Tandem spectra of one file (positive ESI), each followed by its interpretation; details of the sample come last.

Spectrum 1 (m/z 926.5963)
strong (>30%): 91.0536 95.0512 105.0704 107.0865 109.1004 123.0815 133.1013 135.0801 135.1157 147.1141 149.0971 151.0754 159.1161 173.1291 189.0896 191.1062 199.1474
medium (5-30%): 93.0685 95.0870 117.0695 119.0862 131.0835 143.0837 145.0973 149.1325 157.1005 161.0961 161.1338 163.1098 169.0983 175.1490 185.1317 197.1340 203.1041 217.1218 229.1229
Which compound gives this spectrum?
By mass alone: 157.1005 C12H13+, 145.0973 C6H13N2O2+, 119.0862 C9H11+, 117.0695 C9H9+, 109.1004 C8H13+, 105.0704 C8H9+, 91.0536 C7H7+. Possible markers: 91.0536 (benzyl or tropylium). tR 10.1 min.

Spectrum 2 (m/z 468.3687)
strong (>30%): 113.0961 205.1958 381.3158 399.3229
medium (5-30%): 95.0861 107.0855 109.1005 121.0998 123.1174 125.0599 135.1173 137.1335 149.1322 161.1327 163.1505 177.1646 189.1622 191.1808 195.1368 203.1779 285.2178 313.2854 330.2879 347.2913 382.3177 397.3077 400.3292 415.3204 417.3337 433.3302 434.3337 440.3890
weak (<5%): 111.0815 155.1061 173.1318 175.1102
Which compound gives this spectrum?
C27H50NO5+; most likely C27H46O5 as [M+NH4]+. No structure assigned. tR 10.1 min.

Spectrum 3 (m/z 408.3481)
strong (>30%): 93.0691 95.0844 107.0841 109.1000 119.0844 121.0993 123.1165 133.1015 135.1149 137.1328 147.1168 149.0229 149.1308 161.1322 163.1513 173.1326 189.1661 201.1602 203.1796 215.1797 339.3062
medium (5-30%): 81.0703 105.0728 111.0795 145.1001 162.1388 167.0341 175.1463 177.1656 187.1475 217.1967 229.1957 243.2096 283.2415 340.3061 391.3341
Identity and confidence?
By mass alone: 173.1326 C13H17+, 137.1328 C10H17+, 81.0703 C6H9+. tR 10.1 min.

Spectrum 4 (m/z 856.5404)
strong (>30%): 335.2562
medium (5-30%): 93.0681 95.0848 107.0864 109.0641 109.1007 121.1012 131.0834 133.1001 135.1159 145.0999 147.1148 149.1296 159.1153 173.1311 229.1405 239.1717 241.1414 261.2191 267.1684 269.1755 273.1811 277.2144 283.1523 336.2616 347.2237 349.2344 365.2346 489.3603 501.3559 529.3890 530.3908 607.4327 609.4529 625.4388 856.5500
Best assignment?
By mass alone: 109.1007 C8H13+, 95.0848 C7H11+. tR 10.3 min.

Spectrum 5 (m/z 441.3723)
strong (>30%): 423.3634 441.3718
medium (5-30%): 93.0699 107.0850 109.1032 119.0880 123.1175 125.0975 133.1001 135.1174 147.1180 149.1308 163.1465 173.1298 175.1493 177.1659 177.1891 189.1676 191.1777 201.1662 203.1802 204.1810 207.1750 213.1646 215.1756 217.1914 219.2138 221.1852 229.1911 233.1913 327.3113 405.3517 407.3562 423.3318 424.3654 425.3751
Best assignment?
The ion is C30H49O2+. tR 10.1 min.

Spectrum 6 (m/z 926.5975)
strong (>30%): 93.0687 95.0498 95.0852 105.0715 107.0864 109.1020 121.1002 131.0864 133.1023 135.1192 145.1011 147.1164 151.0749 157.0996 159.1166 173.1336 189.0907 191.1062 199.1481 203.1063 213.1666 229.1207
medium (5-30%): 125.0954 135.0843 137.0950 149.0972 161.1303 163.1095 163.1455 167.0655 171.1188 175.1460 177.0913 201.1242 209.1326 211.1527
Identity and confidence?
By mass alone: 145.1011 C11H13+, 95.0852 C7H11+, 95.0498 C6H7O+. tR 10.3 min.

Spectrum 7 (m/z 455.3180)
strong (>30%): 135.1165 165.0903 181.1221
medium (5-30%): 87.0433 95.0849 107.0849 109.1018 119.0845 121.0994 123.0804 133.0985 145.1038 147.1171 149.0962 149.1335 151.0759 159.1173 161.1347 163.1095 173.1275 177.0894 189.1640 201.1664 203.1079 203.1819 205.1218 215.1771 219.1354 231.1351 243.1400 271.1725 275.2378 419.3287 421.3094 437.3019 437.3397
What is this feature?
By mass alone: 151.0759 C9H11O2+, 149.0962 C10H13O+, 123.0804 C8H11O+, 109.1018 C8H13+, 107.0849 C8H11+, 95.0849 C7H11+. tR 10.1 min.

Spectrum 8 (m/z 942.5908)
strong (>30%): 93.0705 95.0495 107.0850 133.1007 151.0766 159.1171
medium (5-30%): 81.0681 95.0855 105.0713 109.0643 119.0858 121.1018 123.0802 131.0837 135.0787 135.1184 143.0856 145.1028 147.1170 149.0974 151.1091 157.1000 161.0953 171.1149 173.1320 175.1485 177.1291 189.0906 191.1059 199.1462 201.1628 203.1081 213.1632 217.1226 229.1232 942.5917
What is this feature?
By mass alone: 173.1320 C13H17+, 143.0856 C11H11+, 123.0802 C8H11O+, 119.0858 C9H11+, 107.0850 C8H11+, 95.0855 C7H11+, 95.0495 C6H7O+, 93.0705 C7H9+. tR 10.2 min.

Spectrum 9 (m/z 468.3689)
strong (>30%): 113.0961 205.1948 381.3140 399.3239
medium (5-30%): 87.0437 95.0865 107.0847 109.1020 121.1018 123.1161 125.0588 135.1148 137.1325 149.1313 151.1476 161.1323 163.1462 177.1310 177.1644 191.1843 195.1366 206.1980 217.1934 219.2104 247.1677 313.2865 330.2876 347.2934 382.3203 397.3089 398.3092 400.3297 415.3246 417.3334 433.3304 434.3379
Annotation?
C27H50NO5+; most likely C27H46O5 as [M+NH4]+. No structure assigned. tR 10.2 min.

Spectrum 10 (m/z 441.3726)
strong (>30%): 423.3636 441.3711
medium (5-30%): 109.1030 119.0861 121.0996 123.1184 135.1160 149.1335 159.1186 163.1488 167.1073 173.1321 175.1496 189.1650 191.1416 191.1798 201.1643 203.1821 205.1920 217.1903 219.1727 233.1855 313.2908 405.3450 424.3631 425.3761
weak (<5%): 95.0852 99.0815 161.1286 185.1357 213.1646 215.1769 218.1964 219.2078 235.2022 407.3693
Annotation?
The ion is C30H49O2+. tR 10.3 min.

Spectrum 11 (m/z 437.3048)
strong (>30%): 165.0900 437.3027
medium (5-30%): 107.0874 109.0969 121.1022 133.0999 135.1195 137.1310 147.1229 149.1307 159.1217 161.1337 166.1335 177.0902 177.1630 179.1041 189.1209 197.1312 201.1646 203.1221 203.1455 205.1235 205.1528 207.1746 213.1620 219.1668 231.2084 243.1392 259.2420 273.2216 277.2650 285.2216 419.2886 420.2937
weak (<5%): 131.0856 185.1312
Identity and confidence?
The ion is C29H41O3+. tR 10.2 min.

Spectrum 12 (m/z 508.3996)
strong (>30%): 81.0714 93.0700 [C7H9+] 95.0851 [C7H11+] 107.0858 [C8H11+] 109.1013 [C8H13+] 119.0863 [C9H11+] 121.1003 123.1167 125.0959 [C8H13O+] 133.1004 135.1173 137.1324 [C10H17+] 145.1016 [C11H13+] 147.1167 149.1320 159.1164 161.1329 173.1320 [C13H17+] 175.1484 189.1646 [C14H21+] 191.1796 [C14H23+] 201.1618 508.3977 [precursor]
medium (5-30%): 91.0554 105.0694 [C8H9+] 131.0856 [C10H11+] 163.1108 [C11H15O+] 165.1277 [C11H17O+] 177.1638 [C13H21+] 185.1316 [C14H17+] 187.1460 203.1768 215.1781 229.1951 [C17H25+] 299.2728 [C22H35+] 439.3599
What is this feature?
C30H54NO5+; most likely C30H50O5 as [M+NH4]+. No structure assigned. A better scan would help confirm this. (p = 0.87). tR 10.1 min.

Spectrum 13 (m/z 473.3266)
strong (>30%): 165.0907 [C10H13O2+] 205.1229 [C13H17O2+] 437.3031 [C29H41O3+ (2 H2O lost)] 455.3157 [C29H43O4+ (H2O lost)]
medium (5-30%): 107.0845 [C8H11+] 109.1016 [C8H13+] 121.1009 127.1108 [C8H15O+] 133.1006 135.1167 145.1010 [C11H13+] 147.1183 149.1310 161.1318 166.0938 173.1340 175.1482 177.1645 [C13H21+] 179.1078 187.1460 189.1645 [C14H21+] 195.1733 201.1632 [C15H21+] 207.1389 217.1221 [C14H17O2+] 219.1725 231.1391 243.1371 [C16H19O2+] 261.1487 [C16H21O3+] 273.2188 301.1770 351.2340 419.2932 [C29H39O2+ (3 H2O lost)] 438.3105 439.3201 456.3198
Identity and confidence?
C29H45O5+; most likely C29H44O5 as [M+H]+. No structure assigned. (p = 0.80). tR 10.2 min.
Possible structures for C29H44O5 [M+H]+ (probability): COc1cc(C)c(OC)c(CC=C(C)CC(=O)CC2(C)CCCC2(C)C(=O)CCC(C)(C)O)c1 (0.08) | COc1cc(C)c(OC)c(CC=C(C)CC(O)CC2(C)CC3C(O)C4OC4CC2(C)C3(C)C)c1 (0.04) | none of these (0.88)

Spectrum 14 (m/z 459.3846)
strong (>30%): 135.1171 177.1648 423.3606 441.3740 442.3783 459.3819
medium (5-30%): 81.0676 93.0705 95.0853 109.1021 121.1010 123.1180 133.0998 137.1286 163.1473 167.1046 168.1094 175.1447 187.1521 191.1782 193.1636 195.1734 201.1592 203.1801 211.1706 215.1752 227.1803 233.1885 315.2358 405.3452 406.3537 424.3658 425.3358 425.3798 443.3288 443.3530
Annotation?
C30H51O3+; most likely C30H50O3 as [M+H]+. No structure assigned. tR 10.3 min.

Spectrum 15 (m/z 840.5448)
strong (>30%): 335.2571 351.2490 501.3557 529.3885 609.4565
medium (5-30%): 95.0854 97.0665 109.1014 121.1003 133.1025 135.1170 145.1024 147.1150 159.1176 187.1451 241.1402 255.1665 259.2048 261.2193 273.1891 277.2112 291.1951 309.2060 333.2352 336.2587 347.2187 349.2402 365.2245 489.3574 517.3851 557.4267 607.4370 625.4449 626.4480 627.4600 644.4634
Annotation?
By mass alone: 109.1014 C8H13+, 95.0854 C7H11+. tR 10.3 min.

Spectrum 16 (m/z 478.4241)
strong (>30%): 442.3738 443.3872 [C30H51O2+ (H2O + NH3 lost)] 461.3978 [C30H53O3+ (NH3 lost)]
medium (5-30%): 95.0846 [C7H11+] 109.1021 135.1166 136.1187 137.1333 [C10H17+] 149.1336 150.1421 159.1153 175.1469 177.1651 189.1585 191.1796 [C14H23+] 192.1838 205.1931 209.1892 [C14H25O+] 218.1978 219.1719 233.1873 319.2573 326.2937 337.2720 344.3044 407.3630 424.3722 425.3747 426.3785 443.3389 444.3866 460.3921 [C30H52O3+•] 462.4025 478.4248 [precursor]
weak (<5%): 163.1461 217.1888
Annotation?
C30H56NO3+; most likely C30H52O3 as [M+NH4]+. No structure assigned. A better scan would help confirm this. (p = 0.76). tR 10.2 min.
Possible structures for C30H52O3 [M+NH4]+ (probability): Cabraleadiol, CC(C)(O)C1CCC(C)(C2CCC3(C)C2CCC2C4(C)CCC(O)C(C)(C)C4CCC23C)O1 (0.19) | C=C(CCC(O)C(C)(C)O)C1CCC2(C)C1CCC1C3(C)CCC(O)C(C)(C)C3CCC12C (0.03) | none of these (0.78)

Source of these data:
Source given for the study: eudicotyledons
Acquired on: Maxis II q-TOF
Preparation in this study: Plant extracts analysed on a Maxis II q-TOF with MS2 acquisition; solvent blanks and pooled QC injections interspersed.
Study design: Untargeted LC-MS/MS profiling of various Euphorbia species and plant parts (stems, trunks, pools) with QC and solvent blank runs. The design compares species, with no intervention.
Study: Various plant parts
Tags: Euphorbia, LC-MS
